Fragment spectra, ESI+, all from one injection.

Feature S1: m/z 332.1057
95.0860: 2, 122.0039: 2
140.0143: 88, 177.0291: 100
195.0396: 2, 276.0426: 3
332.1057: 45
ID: Ion formula probably C12H24NNaO4PS+. Estimated probability 0.52. Retention 4.8 min.
Assigned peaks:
177.0291 C4H11NaO4P+
332.1057 precursor

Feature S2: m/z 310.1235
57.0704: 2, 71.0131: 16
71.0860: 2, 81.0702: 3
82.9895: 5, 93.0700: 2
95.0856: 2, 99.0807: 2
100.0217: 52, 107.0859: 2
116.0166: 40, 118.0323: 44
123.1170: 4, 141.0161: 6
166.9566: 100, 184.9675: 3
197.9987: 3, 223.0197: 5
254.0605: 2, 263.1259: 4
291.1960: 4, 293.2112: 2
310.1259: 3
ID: Likely formula C12H24NO4PS ([M+H]+, ion C12H25NO4PS+). This scan alone may not settle the call. Estimated probability 0.76. Retention 4.8 min.
Assigned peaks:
82.9895 H4O3P+
100.0217 C4H6NS+
116.0166 C4H6NOS+
118.0323 C4H8NOS+
123.1170 C9H15+
166.9566 C3H4O4PS+
223.0197 C7H12O4PS+ (C5H13N lost)
310.1259 precursor

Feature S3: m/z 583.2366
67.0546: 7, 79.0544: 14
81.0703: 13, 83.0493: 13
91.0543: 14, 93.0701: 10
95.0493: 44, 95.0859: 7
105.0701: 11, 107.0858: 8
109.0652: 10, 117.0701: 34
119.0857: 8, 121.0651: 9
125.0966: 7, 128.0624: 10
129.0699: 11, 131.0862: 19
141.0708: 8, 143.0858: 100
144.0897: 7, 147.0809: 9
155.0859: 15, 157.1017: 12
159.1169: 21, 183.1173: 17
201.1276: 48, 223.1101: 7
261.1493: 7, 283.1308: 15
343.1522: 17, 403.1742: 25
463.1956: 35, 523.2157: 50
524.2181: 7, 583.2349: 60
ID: Ion formula probably C26H40NaO13+. Estimated probability 0.74. Retention 4.8 min.
Assigned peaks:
67.0546 C5H7+
79.0544 C6H7+
81.0703 C6H9+
83.0493 C5H7O+
91.0543 C7H7+
93.0701 C7H9+
95.0493 C6H7O+
95.0859 C7H11+
105.0701 C8H9+
107.0858 C8H11+
109.0652 C7H9O+
117.0701 C9H9+
119.0857 C9H11+
121.0651 C8H9O+
125.0966 C8H13O+
128.0624 C10H8+•
129.0699 C10H9+
131.0862 C10H11+
141.0708 C11H9+
143.0858 C11H11+
147.0809 C10H11O+
155.0859 C12H11+
157.1017 C12H13+
159.1169 C12H15+
183.1173 C14H15+
201.1276 C14H17O+
223.1101 C14H16NaO+
261.1493 C16H21O3+
283.1308 C16H20NaO3+
343.1522 C18H24NaO5+
403.1742 C20H28NaO7+
523.2157 C24H36NaO11+ (C2H4O2 lost)
583.2349 precursor

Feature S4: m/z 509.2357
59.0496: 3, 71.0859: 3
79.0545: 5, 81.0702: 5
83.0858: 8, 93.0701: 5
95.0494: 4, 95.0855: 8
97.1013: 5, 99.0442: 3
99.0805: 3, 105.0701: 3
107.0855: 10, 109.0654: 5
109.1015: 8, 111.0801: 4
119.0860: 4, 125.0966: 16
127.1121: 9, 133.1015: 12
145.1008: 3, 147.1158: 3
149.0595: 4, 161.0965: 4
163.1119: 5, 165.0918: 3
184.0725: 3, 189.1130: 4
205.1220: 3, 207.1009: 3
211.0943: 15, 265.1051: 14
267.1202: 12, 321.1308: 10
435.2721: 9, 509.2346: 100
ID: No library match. Ranked ion formulas (unconfirmed): C24H38NaO10+, score 0.24. By mass alone: 165.0918 C10H13O2+, 163.1119 C11H15O+, 145.1008 C11H13+, 133.1015 C10H13+, 127.1121 C8H15O+, 125.0966 C8H13O+, 119.0860 C9H11+, 109.1015 C8H13+, 109.0654 C7H9O+, 107.0855 C8H11+, 105.0701 C8H9+, 99.0805 C6H11O+, 99.0442 C5H7O2+, 97.1013 C7H13+, 95.0855 C7H11+, 95.0494 C6H7O+, 93.0701 C7H9+, 83.0858 C6H11+, 81.0702 C6H9+, 79.0545 C6H7+, 71.0859 C5H11+, 59.0496 C3H7O+. Retention 4.8 min.

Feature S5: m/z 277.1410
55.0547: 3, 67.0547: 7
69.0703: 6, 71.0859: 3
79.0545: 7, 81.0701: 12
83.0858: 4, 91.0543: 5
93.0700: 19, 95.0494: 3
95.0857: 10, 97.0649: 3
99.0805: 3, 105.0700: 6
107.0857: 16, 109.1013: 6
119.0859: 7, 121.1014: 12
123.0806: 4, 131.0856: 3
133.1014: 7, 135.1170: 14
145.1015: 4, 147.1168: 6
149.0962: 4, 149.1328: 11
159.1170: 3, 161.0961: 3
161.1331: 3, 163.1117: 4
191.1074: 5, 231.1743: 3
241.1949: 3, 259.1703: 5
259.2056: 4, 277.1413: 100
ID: Likely formula C14H22O4 ([M+Na]+, ion C14H22NaO4+). Estimated probability 0.88. Retention 4.8 min.
Assigned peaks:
55.0547 C4H7+
67.0547 C5H7+
69.0703 C5H9+
71.0859 C5H11+
79.0545 C6H7+
81.0701 C6H9+
83.0858 C6H11+
91.0543 C7H7+
93.0700 C7H9+
95.0494 C6H7O+
95.0857 C7H11+
97.0649 C6H9O+
99.0805 C6H11O+
105.0700 C8H9+
107.0857 C8H11+
109.1013 C8H13+
119.0859 C9H11+
121.1014 C9H13+
123.0806 C8H11O+
131.0856 C10H11+
133.1014 C10H13+
135.1170 C10H15+
145.1015 C11H13+
147.1168 C11H15+
149.0962 C10H13O+
149.1328 C11H17+
159.1170 C12H15+
161.0961 C11H13O+
161.1331 C12H17+
163.1117 C11H15O+
191.1074 C12H15O2+ (C2H7NaO2 lost)
277.1413 precursor

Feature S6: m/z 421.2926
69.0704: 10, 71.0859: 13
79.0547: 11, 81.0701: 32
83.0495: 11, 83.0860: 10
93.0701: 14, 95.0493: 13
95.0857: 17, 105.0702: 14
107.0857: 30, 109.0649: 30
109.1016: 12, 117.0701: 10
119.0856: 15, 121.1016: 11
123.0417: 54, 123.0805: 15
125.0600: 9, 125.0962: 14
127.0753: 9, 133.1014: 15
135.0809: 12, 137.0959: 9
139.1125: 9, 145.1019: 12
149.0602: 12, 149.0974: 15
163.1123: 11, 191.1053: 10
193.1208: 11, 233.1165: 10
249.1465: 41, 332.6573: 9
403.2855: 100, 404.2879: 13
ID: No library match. Formula: undetermined. By mass alone: 163.1123 C11H15O+, 145.1019 C11H13+, 139.1125 C9H15O+, 135.0809 C9H11O+, 133.1014 C10H13+, 125.0962 C8H13O+, 125.0600 C7H9O2+, 123.0805 C8H11O+, 121.1016 C9H13+, 119.0856 C9H11+, 117.0701 C9H9+, 109.1016 C8H13+, 109.0649 C7H9O+, 107.0857 C8H11+, 105.0702 C8H9+, 95.0857 C7H11+, 95.0493 C6H7O+, 93.0701 C7H9+, 83.0860 C6H11+, 83.0495 C5H7O+, 81.0701 C6H9+, 79.0547 C6H7+, 71.0859 C5H11+, 69.0704 C5H9+. Retention 4.8 min.

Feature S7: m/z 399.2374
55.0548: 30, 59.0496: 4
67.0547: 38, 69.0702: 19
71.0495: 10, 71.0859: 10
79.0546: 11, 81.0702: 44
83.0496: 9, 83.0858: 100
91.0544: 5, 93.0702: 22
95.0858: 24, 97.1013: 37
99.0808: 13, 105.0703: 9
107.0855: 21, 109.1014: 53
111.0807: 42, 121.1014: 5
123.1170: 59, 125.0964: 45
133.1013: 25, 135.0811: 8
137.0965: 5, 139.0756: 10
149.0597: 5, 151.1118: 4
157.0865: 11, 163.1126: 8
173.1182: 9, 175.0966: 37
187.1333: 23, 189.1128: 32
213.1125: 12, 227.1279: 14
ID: Likely formula C21H34O7 ([M+H]+, ion C21H35O7+). This scan alone may not settle the call. Estimated probability 0.79. Retention 4.8 min.
Assigned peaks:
55.0548 C4H7+
59.0496 C3H7O+
67.0547 C5H7+
69.0702 C5H9+
71.0495 C4H7O+
71.0859 C5H11+
79.0546 C6H7+
81.0702 C6H9+
83.0496 C5H7O+
83.0858 C6H11+
91.0544 C7H7+
93.0702 C7H9+
95.0858 C7H11+
97.1013 C7H13+
99.0808 C6H11O+
105.0703 C8H9+
107.0855 C8H11+
109.1014 C8H13+
111.0807 C7H11O+
121.1014 C9H13+
123.1170 C9H15+
125.0964 C8H13O+
133.1013 C10H13+
135.0811 C9H11O+
137.0965 C9H13O+
139.0756 C8H11O2+
149.0597 C9H9O2+
151.1118 C10H15O+
157.0865 C8H13O3+
163.1126 C11H15O+
173.1182 C9H17O3+
175.0966 C8H15O4+
187.1333 C10H19O3+
189.1128 C9H17O4+
213.1125 C11H17O4+
227.1279 C12H19O4+

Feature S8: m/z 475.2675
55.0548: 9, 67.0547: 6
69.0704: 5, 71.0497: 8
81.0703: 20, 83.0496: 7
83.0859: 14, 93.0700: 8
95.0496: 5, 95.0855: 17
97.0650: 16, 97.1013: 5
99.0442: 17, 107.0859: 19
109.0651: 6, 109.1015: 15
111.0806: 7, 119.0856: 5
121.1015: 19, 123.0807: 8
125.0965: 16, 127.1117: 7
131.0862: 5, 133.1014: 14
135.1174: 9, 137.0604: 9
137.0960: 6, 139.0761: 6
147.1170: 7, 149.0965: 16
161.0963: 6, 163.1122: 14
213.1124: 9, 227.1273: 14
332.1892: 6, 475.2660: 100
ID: Ion formula probably C25H40NaO7+. This ion alone may not settle the call. Estimated probability 0.61. Retention 4.8 min.
Assigned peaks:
55.0548 C4H7+
67.0547 C5H7+
69.0704 C5H9+
71.0497 C4H7O+
81.0703 C6H9+
83.0496 C5H7O+
83.0859 C6H11+
93.0700 C7H9+
95.0496 C6H7O+
95.0855 C7H11+
97.0650 C6H9O+
97.1013 C7H13+
99.0442 C5H7O2+
107.0859 C8H11+
109.0651 C7H9O+
109.1015 C8H13+
111.0806 C7H11O+
119.0856 C9H11+
121.1015 C9H13+
123.0807 C8H11O+
125.0965 C8H13O+
127.1117 C8H15O+
131.0862 C10H11+
133.1014 C10H13+
135.1174 C10H15+
137.0604 C8H9O2+
137.0960 C9H13O+
139.0761 C8H11O2+
147.1170 C11H15+
149.0965 C10H13O+
161.0963 C11H13O+
163.1122 C11H15O+
213.1124 C11H17O4+
227.1273 C12H19O4+
475.2660 precursor

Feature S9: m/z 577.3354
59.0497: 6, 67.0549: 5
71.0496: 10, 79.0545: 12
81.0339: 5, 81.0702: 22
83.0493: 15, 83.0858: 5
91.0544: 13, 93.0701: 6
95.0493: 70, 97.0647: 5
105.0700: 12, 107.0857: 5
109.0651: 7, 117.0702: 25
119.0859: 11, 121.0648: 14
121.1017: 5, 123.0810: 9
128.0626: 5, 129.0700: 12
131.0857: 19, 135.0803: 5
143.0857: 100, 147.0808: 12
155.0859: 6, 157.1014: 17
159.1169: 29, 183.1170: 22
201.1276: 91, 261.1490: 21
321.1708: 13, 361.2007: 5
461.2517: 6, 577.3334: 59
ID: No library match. Ranked ion formulas (unconfirmed): C32H49O9+, score 0.24. By mass alone: 159.1169 C12H15+, 157.1014 C12H13+, 155.0859 C12H11+, 143.0857 C11H11+, 131.0857 C10H11+, 129.0700 C10H9+, 123.0810 C8H11O+, 121.0648 C8H9O+, 119.0859 C9H11+, 117.0702 C9H9+, 109.0651 C7H9O+, 105.0700 C8H9+, 95.0493 C6H7O+, 93.0701 C7H9+, 91.0544 C7H7+, 83.0493 C5H7O+, 81.0702 C6H9+, 81.0339 C5H5O+, 79.0545 C6H7+, 71.0496 C4H7O+, 59.0497 C3H7O+. Retention 4.8 min.

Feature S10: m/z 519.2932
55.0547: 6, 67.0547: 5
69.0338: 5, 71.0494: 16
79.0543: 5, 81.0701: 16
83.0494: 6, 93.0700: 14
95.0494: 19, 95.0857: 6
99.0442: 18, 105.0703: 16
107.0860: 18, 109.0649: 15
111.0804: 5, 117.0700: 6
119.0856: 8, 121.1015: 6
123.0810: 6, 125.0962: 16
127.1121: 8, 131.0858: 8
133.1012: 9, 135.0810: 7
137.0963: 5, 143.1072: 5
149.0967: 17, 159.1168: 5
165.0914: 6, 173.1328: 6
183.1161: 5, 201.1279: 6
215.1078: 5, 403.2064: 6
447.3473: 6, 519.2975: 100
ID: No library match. Ranked ion formulas (unconfirmed): C29H43O8+, score 0.13; C27H44NaO8+, score 0.11. By mass alone: 173.1328 C13H17+, 159.1168 C12H15+, 149.0967 C10H13O+, 143.1072 C8H15O2+, 137.0963 C9H13O+, 135.0810 C9H11O+, 133.1012 C10H13+, 131.0858 C10H11+, 127.1121 C8H15O+, 125.0962 C8H13O+, 123.0810 C8H11O+, 121.1015 C9H13+, 119.0856 C9H11+, 117.0700 C9H9+, 111.0804 C7H11O+, 109.0649 C7H9O+, 107.0860 C8H11+, 105.0703 C8H9+, 99.0442 C5H7O2+, 95.0857 C7H11+, 95.0494 C6H7O+, 93.0700 C7H9+, 83.0494 C5H7O+, 81.0701 C6H9+, 79.0543 C6H7+, 71.0494 C4H7O+, 69.0338 C4H5O+, 67.0547 C5H7+, 55.0547 C4H7+. Retention 4.8 min.

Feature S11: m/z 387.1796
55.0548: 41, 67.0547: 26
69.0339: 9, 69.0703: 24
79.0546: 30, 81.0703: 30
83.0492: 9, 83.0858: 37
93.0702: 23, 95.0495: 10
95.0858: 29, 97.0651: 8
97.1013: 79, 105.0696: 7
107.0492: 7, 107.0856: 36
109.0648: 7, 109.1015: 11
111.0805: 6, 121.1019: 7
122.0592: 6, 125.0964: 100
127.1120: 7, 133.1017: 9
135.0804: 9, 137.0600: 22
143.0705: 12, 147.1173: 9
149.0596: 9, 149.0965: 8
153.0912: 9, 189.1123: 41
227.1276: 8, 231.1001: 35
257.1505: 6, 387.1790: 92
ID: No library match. Ranked ion formulas (unconfirmed): C22H27O6+, score 0.78. Under C22H27O6+: main product ions: 227.1276 C12H19O4+, 189.1123 C9H17O4+, 153.0912 C9H13O2+, 149.0965 C10H13O+, 149.0596 C9H9O2+, 147.1173 C11H15+, 143.0705 C7H11O3+, 137.0600 C8H9O2+, 135.0804 C9H11O+, 133.1017 C10H13+, 127.1120 C8H15O+, 125.0964 C8H13O+, 121.1019 C9H13+, 111.0805 C7H11O+, 109.1015 C8H13+, 109.0648 C7H9O+, 107.0856 C8H11+, 107.0492 C7H7O+, 105.0696 C8H9+, 97.1013 C7H13+, 97.0651 C6H9O+, 95.0858 C7H11+, 95.0495 C6H7O+, 93.0702 C7H9+, 83.0858 C6H11+, 83.0492 C5H7O+, 81.0703 C6H9+, 79.0546 C6H7+, 69.0703 C5H9+, 69.0339 C4H5O+, 67.0547 C5H7+, 55.0548 C4H7+. Retention 4.8 min.

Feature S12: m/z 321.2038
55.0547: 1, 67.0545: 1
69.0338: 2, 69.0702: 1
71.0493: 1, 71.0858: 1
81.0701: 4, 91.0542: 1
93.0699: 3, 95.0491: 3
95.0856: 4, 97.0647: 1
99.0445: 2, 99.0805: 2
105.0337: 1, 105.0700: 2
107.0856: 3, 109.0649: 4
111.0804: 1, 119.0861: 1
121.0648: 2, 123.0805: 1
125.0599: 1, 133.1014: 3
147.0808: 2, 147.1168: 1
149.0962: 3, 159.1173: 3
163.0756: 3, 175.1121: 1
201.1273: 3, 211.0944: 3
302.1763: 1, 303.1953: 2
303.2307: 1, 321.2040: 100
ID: Ion formula probably C17H30NaO4+. This ion alone may not settle the call. Estimated probability 0.75. Retention 4.8 min.
Assigned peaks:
55.0547 C4H7+
67.0545 C5H7+
69.0338 C4H5O+
69.0702 C5H9+
71.0493 C4H7O+
71.0858 C5H11+
81.0701 C6H9+
91.0542 C7H7+
93.0699 C7H9+
95.0491 C6H7O+
95.0856 C7H11+
97.0647 C6H9O+
99.0445 C5H7O2+
99.0805 C6H11O+
105.0337 C7H5O+
105.0700 C8H9+
107.0856 C8H11+
109.0649 C7H9O+
111.0804 C7H11O+
119.0861 C9H11+
121.0648 C8H9O+
123.0805 C8H11O+
125.0599 C7H9O2+
133.1014 C10H13+
147.0808 C10H11O+
147.1168 C11H15+
149.0962 C10H13O+
159.1173 C12H15+
163.0756 C10H11O2+
175.1121 C12H15O+
201.1273 C14H17O+
211.0944 C9H16NaO4+
321.2040 precursor

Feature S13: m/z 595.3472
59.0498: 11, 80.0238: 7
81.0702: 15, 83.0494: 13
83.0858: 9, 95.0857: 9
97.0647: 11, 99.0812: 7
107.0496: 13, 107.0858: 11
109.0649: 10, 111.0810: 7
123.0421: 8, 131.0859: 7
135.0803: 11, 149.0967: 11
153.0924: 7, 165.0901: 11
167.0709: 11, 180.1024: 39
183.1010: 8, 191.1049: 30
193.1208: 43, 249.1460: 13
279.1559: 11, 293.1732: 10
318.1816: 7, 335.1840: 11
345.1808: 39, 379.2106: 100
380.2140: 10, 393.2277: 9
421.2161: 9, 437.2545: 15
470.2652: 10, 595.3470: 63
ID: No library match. Formula: undetermined. By mass alone: 167.0709 C9H11O3+, 149.0967 C10H13O+, 131.0859 C10H11+, 111.0810 C7H11O+, 109.0649 C7H9O+, 107.0858 C8H11+, 107.0496 C7H7O+, 99.0812 C6H11O+, 95.0857 C7H11+, 83.0858 C6H11+, 83.0494 C5H7O+, 81.0702 C6H9+, 80.0238 C3H2N3+, 59.0498 C3H7O+. Retention 4.8 min.

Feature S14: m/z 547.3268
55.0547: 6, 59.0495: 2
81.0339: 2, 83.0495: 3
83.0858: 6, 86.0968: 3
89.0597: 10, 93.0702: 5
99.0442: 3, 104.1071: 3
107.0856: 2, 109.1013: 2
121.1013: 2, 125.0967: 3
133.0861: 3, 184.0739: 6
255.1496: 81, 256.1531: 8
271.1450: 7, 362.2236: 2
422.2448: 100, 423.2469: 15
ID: Likely formula C32H42N4O4 ([M+H]+, ion C32H43N4O4+). This scan alone may not settle the call. Estimated probability 0.72. Retention 4.8 min.
Assigned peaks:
55.0547 C4H7+
83.0858 C6H11+
93.0702 C7H9+
255.1496 C16H19N2O+
271.1450 C16H19N2O2+
422.2448 C25H32N3O3+

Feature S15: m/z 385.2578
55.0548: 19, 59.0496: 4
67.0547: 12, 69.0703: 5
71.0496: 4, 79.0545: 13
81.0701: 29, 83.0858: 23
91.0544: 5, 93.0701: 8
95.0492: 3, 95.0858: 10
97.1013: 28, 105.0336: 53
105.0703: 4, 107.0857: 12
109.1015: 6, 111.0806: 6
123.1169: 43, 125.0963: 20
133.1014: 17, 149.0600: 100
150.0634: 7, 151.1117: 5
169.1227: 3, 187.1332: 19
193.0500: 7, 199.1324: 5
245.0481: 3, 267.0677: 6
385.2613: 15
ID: Ion formula probably C21H37O6+. Estimated probability 0.81. Retention 4.8 min.
Assigned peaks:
55.0548 C4H7+
59.0496 C3H7O+
67.0547 C5H7+
69.0703 C5H9+
79.0545 C6H7+
81.0701 C6H9+
83.0858 C6H11+
91.0544 C7H7+
93.0701 C7H9+
95.0858 C7H11+
97.1013 C7H13+
105.0336 C7H5O+
105.0703 C8H9+
107.0857 C8H11+
109.1015 C8H13+
111.0806 C7H11O+
123.1169 C9H15+
125.0963 C8H13O+
133.1014 C10H13+
149.0600 C9H9O2+
151.1117 C10H15O+
187.1332 C10H19O3+
193.0500 C10H9O4+
199.1324 C11H19O3+
385.2613 precursor

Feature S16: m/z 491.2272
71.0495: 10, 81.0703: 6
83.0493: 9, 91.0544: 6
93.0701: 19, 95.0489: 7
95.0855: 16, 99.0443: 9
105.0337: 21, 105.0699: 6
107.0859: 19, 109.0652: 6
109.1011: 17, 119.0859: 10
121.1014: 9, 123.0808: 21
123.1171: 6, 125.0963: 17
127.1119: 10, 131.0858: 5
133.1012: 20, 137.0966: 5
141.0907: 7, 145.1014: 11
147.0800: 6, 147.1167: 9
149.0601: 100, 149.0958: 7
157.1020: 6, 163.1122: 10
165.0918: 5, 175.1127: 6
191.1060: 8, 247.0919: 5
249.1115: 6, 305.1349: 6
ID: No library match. Ranked ion formulas (unconfirmed): C26H35O9+, score 0.86. If right, neutral C26H34O9, [M+H]+. Under C26H35O9+: peaks explained: 249.1115 C14H17O4+, 191.1060 C12H15O2+, 175.1127 C12H15O+, 165.0918 C10H13O2+, 163.1122 C11H15O+, 157.1020 C12H13+, 149.0958 C10H13O+, 149.0601 C9H9O2+, 147.1167 C11H15+, 147.0800 C10H11O+, 145.1014 C11H13+, 141.0907 C8H13O2+, 137.0966 C9H13O+, 133.1012 C10H13+, 131.0858 C10H11+, 127.1119 C8H15O+, 125.0963 C8H13O+, 123.1171 C9H15+, 123.0808 C8H11O+, 121.1014 C9H13+, 119.0859 C9H11+, 109.1011 C8H13+, 109.0652 C7H9O+, 107.0859 C8H11+, 105.0699 C8H9+, 105.0337 C7H5O+, 99.0443 C5H7O2+, 95.0855 C7H11+, 95.0489 C6H7O+, 93.0701 C7H9+, 91.0544 C7H7+, 83.0493 C5H7O+, 81.0703 C6H9+, 71.0495 C4H7O+. Retention 4.9 min.

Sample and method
Species: Homo sapiens
Instrument: Q Exactive
Sample: material: feces; extract: 90% ethanol; method: C18 RP-UHPLC Q Exactive positive; swab type: S2
Data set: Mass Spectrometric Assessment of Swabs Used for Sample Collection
